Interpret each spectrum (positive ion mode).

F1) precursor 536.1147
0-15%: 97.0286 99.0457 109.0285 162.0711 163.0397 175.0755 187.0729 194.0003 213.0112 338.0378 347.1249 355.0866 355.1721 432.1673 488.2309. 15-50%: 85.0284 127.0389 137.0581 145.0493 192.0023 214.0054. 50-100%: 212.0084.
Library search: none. Formula: undetermined. Precursor loses C12H20O10 to 212.0084. Low-mass fragments fit 127.0389 C6H7O3+, 109.0285 C6H5O2+, 97.0286 C5H5O2+, 85.0284 C4H5O2+. Eluted at 246 s.

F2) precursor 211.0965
0-15%: 95.0494 [C6H7O+] 106.0370 150.0583 151.0488. 15-50%: 149.0608. 50-100%: 105.0342 [C7H5O+].
Tentative composition C11H15O4+. Another ion of the same compound would help confirm this. Eluted at 253 s.

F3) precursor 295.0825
0-15%: 163.0058 166.0309 168.0004 185.9909 197.0101 207.9944 216.0206 233.0284 [C9H8ClF2N2O+ loss of C3H7F] 235.0331 278.0536. 15-50%: 178.0045 188.0088 [C5H6ClF3NO+] 195.0140 [C6H6ClF2N2O+] 196.0143 [C7H6ClF3N+ loss of C5H9NO] 200.0539 205.9976 [C8H4ClF3N+ loss of C4H11NO] 213.0223 217.0165 253.0357 [C9H9ClF3N2O+ loss of C3H6]. 50-100%: 176.0069 [C7H5ClF2N+] 215.0186 295.0824 [precursor].
Tentatively Triflumizole F, CCCOCC(N)=Nc1ccc(Cl)cc1C(F)(F)F (C12H14ClF3N2O, [M+H]+). Likely class: Benzene and substituted derivatives. Eluted at 257 s.
Ranked candidates for C12H14ClF3N2O [M+H]+: Triflumizole F, CCCOCC(N)=Nc1ccc(Cl)cc1C(F)(F)F 0.68; CC(C)NCC(=O)Nc1ccc(Cl)cc1C(F)(F)F 0.05; none of these 0.27

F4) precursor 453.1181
0-15%: 123.0452 135.0457 137.0225 [C7H5O3+] 147.0446 [C9H7O2+] 163.0395 [C9H7O3+] 165.0203 165.0537 [C9H9O3+] 184.0762 191.1457 192.0366 207.0650 221.0441 233.0439 241.0525 260.0642 301.0723 302.0735 317.0659 343.0836. 15-50%: 259.0597 [C14H11O5+]. 50-100%: 191.0336 [C10H7O4+].
Tentatively Cinchonain-Ib, O=C1CC(c2ccc(O)c(O)c2)c2c(cc(O)c3c2OC(c2ccc(O)c(O)c2)C(O)C3)O1 (C24H20O9, [M+H]+). Likely class: Flavonoids. Eluted at 257 s.
Ranked candidates for C24H20O9 [M+H]+: Cinchonain-Ib, O=C1CC(c2ccc(O)c(O)c2)c2c(cc(O)c3c2OC(c2ccc(O)c(O)c2)C(O)C3)O1 0.65; cinchonain Id, O=C1CC(c2ccc(O)c(O)c2)c2c(O)cc3c(c2O1)CC(O)C(c1ccc(O)c(O)c1)O3 0.05; O=C1CC(c2ccc(O)c(O)c2)c2c(cc3c(c2O)CC(O)C(c2ccc(O)c(O)c2)O3)O1 0.04; none of these 0.26

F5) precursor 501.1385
0-15%: 109.0358 119.0483 [C8H7O+] 145.0280 [C9H5O2+] 145.1027 148.0436 173.1313 175.1484 [C13H19+] 189.1655 191.1461 205.1610 405.3187 469.3267. 50-100%: 147.0448 [C9H7O2+] 163.0392 [C9H7O3+].
Tentative composition C25H25O11+. A better scan would help confirm this. Eluted at 257 s.

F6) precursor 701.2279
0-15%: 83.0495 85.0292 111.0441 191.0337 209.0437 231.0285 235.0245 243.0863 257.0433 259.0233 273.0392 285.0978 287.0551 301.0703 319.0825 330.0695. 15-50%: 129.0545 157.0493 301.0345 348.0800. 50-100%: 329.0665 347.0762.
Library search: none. Formula: undetermined. Low-mass fragments fit 111.0441 C6H7O2+, 85.0292 C4H5O2+, 83.0495 C5H7O+. Eluted at 260 s.

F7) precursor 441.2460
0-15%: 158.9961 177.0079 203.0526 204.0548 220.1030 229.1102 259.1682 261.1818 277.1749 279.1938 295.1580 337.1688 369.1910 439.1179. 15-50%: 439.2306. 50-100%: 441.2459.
Likely formula C21H38O8 ([M+Na]+, ion C21H38NaO8+). Eluted at 263 s.

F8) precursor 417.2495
0-15%: 81.0708 [C6H9+] 95.0858 [C7H11+] 109.1002 119.0853 [C9H11+] 121.1021 [C9H13+] 123.1165 [C9H15+] 125.0977 134.1043 145.1029 151.1120 [C10H15O+] 161.1311. 15-50%: 105.0694 [C8H9+] 107.0859 [C8H11+] 143.1072 [C8H15O2+] 147.1171 [C11H15+] 149.1326 [C11H17+] 203.1792 [C15H23+] 219.1749 [C15H23O+] 221.1906 [C15H25O+]. 50-100%: 133.1010 [C10H13+] 135.1170 [C10H15+] 167.1430 [C11H19O+].
Likely formula C21H36O8 ([M+H]+, ion C21H37O8+). Eluted at 265 s.

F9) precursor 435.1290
0-15%: 95.0842 105.0682 107.0838 109.0994 121.1015 [C9H13+] 123.1154 127.1095 131.0484 [C9H7O+] 133.0984 147.1167 [C11H15+] 153.1300 161.1323 [C12H17+] 187.1494 191.0356 220.1049 221.1923 229.1003 [C18H13+]. 15-50%: 135.1149 169.0131 [C7H5O5+] 203.1778 274.0793. 50-100%: 273.0752 [C15H13O5+].
Tentatively naringenin-7-O-glucoside, O=C1CC(c2ccc(O)cc2)Oc2cc(OC3OC(CO)C(O)C(O)C3O)cc(O)c21 or a related isomer (C21H22O10, [M+H]+). Eluted at 270 s.

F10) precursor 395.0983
0-15%: 119.0479 148.0465 159.0789. 50-100%: 147.0443 [C9H7O2+].
Tentative composition C18H19O10+. Eluted at 273 s.

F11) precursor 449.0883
0-15%: 147.0461 183.0295 [C8H7O5+] 269.0471 271.0542 285.0416 286.0792 287.0564 288.0942 299.0476 309.0314 311.0579 327.0466. 15-50%: 270.0514 [C15H10O5+•] 287.0916 298.0432 449.0870 [precursor]. 50-100%: 285.0756 [C16H13O5+] 297.0397 [C16H9O6+].
Tentatively Mururin A, O=c1cc2oc3cc4c(c5oc(O)cc(c2cc1O)c35)CC(O)C(c1ccc(O)c(O)c1)O4 (C24H16O9, [M+H]+). Eluted at 280 s.
Ranked candidates for C24H16O9 [M+H]+: Mururin A, O=c1cc2oc3cc4c(c5oc(O)cc(c2cc1O)c35)CC(O)C(c1ccc(O)c(O)c1)O4 0.57; none of these 0.43

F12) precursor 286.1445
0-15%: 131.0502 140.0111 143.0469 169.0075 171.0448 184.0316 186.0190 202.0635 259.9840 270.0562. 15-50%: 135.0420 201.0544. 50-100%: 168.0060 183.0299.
Ion formula C17H20NO3+; adduct and structure open. Eluted at 280 s.

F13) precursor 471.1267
0-15%: 107.0856 [C8H11+] 119.0877 159.1167 [C12H15+] 173.1346 187.1511 189.1640 [C14H21+] 263.0394 [C9H11O9+] 288.0911 310.0791 405.3181. 15-50%: 121.0994 135.1171 [C10H15+] 183.0290 [C8H7O5+] 199.1491 [C15H19+] 201.1636 [C15H21+] 219.1741 287.0904 289.0968 309.0726 [C16H14NaO5+] 361.0537 [C15H14NaO9+] 379.0716. 50-100%: 471.1271 [precursor].
Likely formula C22H24O10 ([M+Na]+, ion C22H24NaO10+). Eluted at 282 s.

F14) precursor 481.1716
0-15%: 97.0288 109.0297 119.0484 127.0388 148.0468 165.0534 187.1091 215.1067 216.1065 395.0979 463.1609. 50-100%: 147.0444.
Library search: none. Ranked ion formulas (unconfirmed): C25H26FN4O3S+ 0.22. Eluted at 285 s.

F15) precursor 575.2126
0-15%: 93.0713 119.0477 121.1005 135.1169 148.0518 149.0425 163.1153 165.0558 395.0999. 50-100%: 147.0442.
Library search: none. Formula: undetermined. Low-mass fragments fit 135.1169 C10H15+, 121.1005 C9H13+. Eluted at 321 s.

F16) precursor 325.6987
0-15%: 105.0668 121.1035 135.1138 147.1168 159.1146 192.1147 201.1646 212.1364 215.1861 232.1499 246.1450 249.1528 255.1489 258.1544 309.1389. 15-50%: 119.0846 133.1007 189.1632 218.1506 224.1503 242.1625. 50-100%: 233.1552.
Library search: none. Formula: undetermined. Eluted at 365 s.

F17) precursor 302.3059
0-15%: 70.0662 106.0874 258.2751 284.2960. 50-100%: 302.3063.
Likely formula C18H39NO2 ([M+H]+, ion C18H40NO2+). Eluted at 386 s.

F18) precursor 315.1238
0-15%: 106.0404 150.0632. 15-50%: 105.0340 [C7H5O+]. 50-100%: 149.0599 [C9H9O2+].
[M+H]+ of C18H18O5; probably Diethylene glycol dibenzoate, O=C(OCCOCCOC(=O)c1ccccc1)c1ccccc1 or a near isomer. Eluted at 393 s.
Ranked candidates for C18H18O5 [M+H]+: Diethylene glycol dibenzoate, O=C(OCCOCCOC(=O)c1ccccc1)c1ccccc1 0.42; none of these 0.58

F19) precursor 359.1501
0-15%: 106.0404 150.0635. 15-50%: 105.0338 [C7H5O+ benzoyl]. 50-100%: 149.0599 [C9H9O2+ (piece *CCOC(=O)c1ccccc1)].
Likely Triethylene glycol dibenzoate, O=C(OCCOCCOCCOC(=O)c1ccccc1)c1ccccc1 (C20H22O6, [M+H]+). Eluted at 395 s.
Ranked candidates for C20H22O6 [M+H]+: Triethylene glycol dibenzoate, O=C(OCCOCCOCCOC(=O)c1ccccc1)c1ccccc1 0.89; none of these 0.11

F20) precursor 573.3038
0-15%: 85.1033 98.9832 155.0094 239.2359 315.2780 335.0743 [C9H20O11P+] 393.2344. 15-50%: 314.2796. 50-100%: 313.2746 [C19H37O3+].
Tentative composition C25H50O12P+. Another ion of the same compound would help confirm this. Eluted at 408 s.

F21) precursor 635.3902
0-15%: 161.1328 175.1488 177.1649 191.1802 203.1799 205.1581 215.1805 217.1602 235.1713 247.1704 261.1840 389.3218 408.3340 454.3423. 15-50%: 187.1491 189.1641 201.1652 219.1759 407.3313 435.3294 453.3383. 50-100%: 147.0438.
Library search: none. Formula: undetermined. Low-mass fragments fit 161.1328 C12H17+. Eluted at 421 s.

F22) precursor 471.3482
0-15%: 107.0844 135.1158 161.1328 [C12H17+] 173.1305 175.1475 [C13H19+] 177.1634 [C13H21+] 189.1648 [C14H21+] 190.1675 191.1812 199.1501 217.1591 [C15H21O+] 227.1838 235.1692 [C15H23O2+] 236.1734 271.2043 317.2130 407.3304 [C29H43O+ loss of CH2O2 + H2O] 408.3373 [C29H44O+•] 425.3415 [C29H45O2+ loss of CH2O2] 426.3492 [C29H46O2+•] 435.3253 [C30H43O2+ loss of 2 H2O]. 50-100%: 471.3485 [precursor].
Tentatively enoxolone, CC1(C(=O)O)CCC2(C)CCC3(C)C(=CC(=O)C4C5(C)CCC(O)C(C)(C)C5CCC43C)C2C1 (C30H46O4, [M+H]+). Eluted at 430 s.
Ranked candidates for C30H46O4 [M+H]+: enoxolone, CC1(C(=O)O)CCC2(C)CCC3(C)C(=CC(=O)C4C5(C)CCC(O)C(C)(C)C5CCC43C)C2C1 0.59; Obtusilin, CC1CCC2(C(=O)O)CCC3(C)C(=CC(=O)C4C5(C)CCC(O)C(C)(C)C5CCC43C)C2C1C 0.07; CC1(C)CCC2(C(=O)O)CCC3(C)C(=CC(=O)C4C5(C)CCC(O)C(C)(C)C5CCC43C)C2C1 0.05; none of these 0.29

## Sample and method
Source given for the study: food metagenome
MS platform: maXis
Preparation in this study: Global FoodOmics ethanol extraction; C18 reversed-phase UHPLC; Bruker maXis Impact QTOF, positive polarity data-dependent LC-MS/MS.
Food type: Cherries_sweet_raw_Queen_Anne_Bing
Extract: ethanol
Material: orchard view cherry
Method: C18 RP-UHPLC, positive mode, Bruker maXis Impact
Setting: food
Title: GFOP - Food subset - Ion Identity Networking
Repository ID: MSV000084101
